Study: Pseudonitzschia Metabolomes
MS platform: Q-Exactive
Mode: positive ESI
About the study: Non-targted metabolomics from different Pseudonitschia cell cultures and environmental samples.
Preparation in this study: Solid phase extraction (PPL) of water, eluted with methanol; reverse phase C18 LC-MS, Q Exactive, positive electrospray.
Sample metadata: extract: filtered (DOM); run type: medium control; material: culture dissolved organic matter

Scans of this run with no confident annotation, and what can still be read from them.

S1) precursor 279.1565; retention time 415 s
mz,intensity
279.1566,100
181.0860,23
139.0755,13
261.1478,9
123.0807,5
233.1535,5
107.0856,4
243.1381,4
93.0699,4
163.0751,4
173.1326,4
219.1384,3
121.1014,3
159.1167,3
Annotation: Small ions: 123.0807 C8H11O+, 121.1014 C9H13+, 107.0856 C8H11+, 93.0699 C7H9+.

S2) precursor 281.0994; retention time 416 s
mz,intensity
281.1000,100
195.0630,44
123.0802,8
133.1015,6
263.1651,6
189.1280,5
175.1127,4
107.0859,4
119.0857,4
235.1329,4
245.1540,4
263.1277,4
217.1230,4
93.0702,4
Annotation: Best ion formula, uncertain: C12H18NaO6+. Estimated probability 0.74.
Fragment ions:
- 93.0702 C7H9+ (C5H9NaO6 lost)
- 107.0859 C8H11+ (C4H7NaO6 lost)
- 119.0857 C9H11+ (C3H7NaO6 lost)
- 123.0802 C8H11O+ (C4H7NaO5 lost)
- 133.1015 C10H13+ (C2H5NaO6 lost)
- 195.0630 C8H12NaO4+ (C4H6O2 lost)
- 281.1000 C12H18NaO6+ precursor

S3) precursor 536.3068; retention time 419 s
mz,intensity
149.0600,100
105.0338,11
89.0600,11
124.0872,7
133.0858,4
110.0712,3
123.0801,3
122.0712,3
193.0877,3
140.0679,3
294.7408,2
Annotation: [M+NH4]+ of C25H42O11; best candidate, uncertain: O=C(OCCOCCOCCOCCOCCOCCOCCOCCOCCO)c1ccccc1. Estimated probability 0.67.
Ranked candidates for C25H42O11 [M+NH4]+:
- O=C(OCCOCCOCCOCCOCCOCCOCCOCCOCCO)c1ccccc1, p=0.67
- something else, p=0.33
Fragment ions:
- 89.0600 C4H9O2+
- 105.0338 C7H5O+
- 149.0600 C9H9O2+

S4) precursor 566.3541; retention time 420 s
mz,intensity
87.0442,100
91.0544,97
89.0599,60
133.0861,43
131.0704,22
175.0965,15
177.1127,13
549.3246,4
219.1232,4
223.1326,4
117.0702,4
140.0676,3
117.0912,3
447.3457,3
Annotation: Likely OCCOCCOCCOCCOCCOCCOCCOCCOCCOCCOCc1ccccc1 (C27H48O11, [M+NH4]+). Likely class: Benzene and substituted derivatives. Estimated probability 0.74.
Ranked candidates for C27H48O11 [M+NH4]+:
- OCCOCCOCCOCCOCCOCCOCCOCCOCCOCCOCc1ccccc1, p=0.74
- something else, p=0.26
Fragment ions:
- 87.0442 C4H7O2+
- 89.0599 C4H9O2+
- 91.0544 C7H7+ benzyl/tropylium
- 131.0704 C6H11O3+
- 133.0861 C6H13O3+
- 175.0965 C8H15O4+
- 177.1127 C8H17O4+

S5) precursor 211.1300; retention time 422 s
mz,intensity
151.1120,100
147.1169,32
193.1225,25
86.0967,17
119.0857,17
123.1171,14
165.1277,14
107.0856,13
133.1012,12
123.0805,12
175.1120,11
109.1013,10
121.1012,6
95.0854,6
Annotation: Unassigned.

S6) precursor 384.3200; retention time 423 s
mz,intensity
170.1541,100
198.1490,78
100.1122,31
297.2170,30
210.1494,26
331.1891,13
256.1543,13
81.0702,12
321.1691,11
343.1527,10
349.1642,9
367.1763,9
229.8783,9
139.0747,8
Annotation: Small ions: 170.1541 C10H20NO+, 100.1122 C6H14N+, 81.0702 C6H9+.

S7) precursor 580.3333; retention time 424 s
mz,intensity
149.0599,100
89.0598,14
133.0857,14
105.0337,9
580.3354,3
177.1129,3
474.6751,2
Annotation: Likely O=C(OCCOCCOCCOCCOCCOCCOCCOCCOCCOCCO)c1ccccc1 (C27H46O12, [M+NH4]+). Likely class: Benzene and substituted derivatives. Estimated probability 0.71.
Ranked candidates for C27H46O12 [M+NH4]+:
- O=C(OCCOCCOCCOCCOCCOCCOCCOCCOCCOCCO)c1ccccc1, p=0.71
- something else, p=0.29
Fragment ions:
- 89.0598 C4H9O2+
- 105.0337 C7H5O+ benzoyl
- 133.0857 C6H13O3+
- 149.0599 C9H9O2+
- 580.3354 C27H50NO12+ precursor

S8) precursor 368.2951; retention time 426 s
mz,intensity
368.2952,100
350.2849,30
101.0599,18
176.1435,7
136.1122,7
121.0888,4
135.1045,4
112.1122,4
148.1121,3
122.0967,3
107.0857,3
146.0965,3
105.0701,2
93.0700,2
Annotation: Mass differences fit H2O to 350.2849. Small ions: 148.1121 C10H14N+, 146.0965 C10H12N+, 136.1122 C9H14N+, 122.0967 C8H12N+, 112.1122 C7H14N+, 107.0857 C8H11+, 105.0701 C8H9+, 101.0599 C5H9O2+, 93.0700 C7H9+.

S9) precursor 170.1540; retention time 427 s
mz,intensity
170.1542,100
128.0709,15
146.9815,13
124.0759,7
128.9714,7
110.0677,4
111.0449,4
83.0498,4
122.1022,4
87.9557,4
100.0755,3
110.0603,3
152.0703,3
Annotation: Best ion formula, uncertain: C10H20NO+. Possibly formed in the source.

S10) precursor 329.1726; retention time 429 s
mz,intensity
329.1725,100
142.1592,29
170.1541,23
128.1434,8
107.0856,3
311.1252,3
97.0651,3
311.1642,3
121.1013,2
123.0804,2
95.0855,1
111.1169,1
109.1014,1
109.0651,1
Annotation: Ion formula C18H26NaO4+; adduct and structure open. This ion alone may not settle the call.

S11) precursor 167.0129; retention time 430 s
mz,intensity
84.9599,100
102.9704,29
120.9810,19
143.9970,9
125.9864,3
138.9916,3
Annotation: Reads as inorganic or metal-containing ion. Estimated probability 0.80.

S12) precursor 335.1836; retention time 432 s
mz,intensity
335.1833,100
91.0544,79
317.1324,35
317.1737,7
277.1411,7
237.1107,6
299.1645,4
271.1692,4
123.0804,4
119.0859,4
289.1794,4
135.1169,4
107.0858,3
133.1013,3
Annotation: Best ion formula, uncertain: C17H28NaO5+. Estimated probability 0.62.
Fragment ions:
- 91.0544 C7H7+
- 119.0859 C9H11+
- 123.0804 C8H11O+
- 135.1169 C10H15+
- 237.1107 C11H18NaO4+ (C6H10O lost)
- 277.1411 C14H22NaO4+ (C3H6O lost)
- 317.1737 C17H26NaO4+ (H2O lost)
- 335.1833 C17H28NaO5+ precursor

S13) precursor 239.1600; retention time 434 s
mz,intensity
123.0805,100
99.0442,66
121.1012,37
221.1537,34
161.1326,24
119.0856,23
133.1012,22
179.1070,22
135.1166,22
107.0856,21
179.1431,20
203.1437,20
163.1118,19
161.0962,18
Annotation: Unassigned.

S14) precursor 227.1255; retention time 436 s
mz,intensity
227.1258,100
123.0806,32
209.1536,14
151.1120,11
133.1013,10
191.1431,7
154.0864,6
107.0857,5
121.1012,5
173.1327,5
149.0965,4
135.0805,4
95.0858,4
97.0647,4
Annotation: Best ion formula, uncertain: C10H20NaO4+. The call may need more than this one scan. Estimated probability 0.68.
Fragment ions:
- 95.0858 C7H11+ (C3H9NaO4 lost)
- 97.0647 C6H9O+ (C4H11NaO3 lost)
- 107.0857 C8H11+ (C2H9NaO4 lost)
- 121.1012 C9H13+ (CH7NaO4 lost)
- 123.0806 C8H11O+ (C2H9NaO3 lost)
- 133.1013 C10H13+ (H7NaO4 lost)
- 135.0805 C9H11O+ (CH9NaO3 lost)
- 149.0965 C10H13O+ (H7NaO3 lost)
- 151.1120 C10H15O+ (H5NaO3 lost)
- 227.1258 C10H20NaO4+ precursor

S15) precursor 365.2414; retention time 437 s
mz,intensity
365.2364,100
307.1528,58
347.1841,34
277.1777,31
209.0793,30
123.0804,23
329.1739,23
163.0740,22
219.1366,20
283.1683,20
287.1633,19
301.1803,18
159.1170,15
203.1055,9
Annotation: Ion C18H34N2NaO4+, likely [M+Na]+ of C18H34N2O4; structure open. This ion alone may not settle the call. Estimated probability 0.85.
Fragment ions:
- 123.0804 C8H11O+
- 159.1170 C12H15+
- 163.0740 C8H12NaO2+
- 203.1055 C11H16NaO2+ (C7H18N2O2 lost)
- 209.0793 C9H14NaO4+ (C9H20N2 lost)
- 219.1366 C12H20NaO2+ (C6H14N2O2 lost)
- 277.1777 C15H26NaO3+ (C3H8N2O lost)
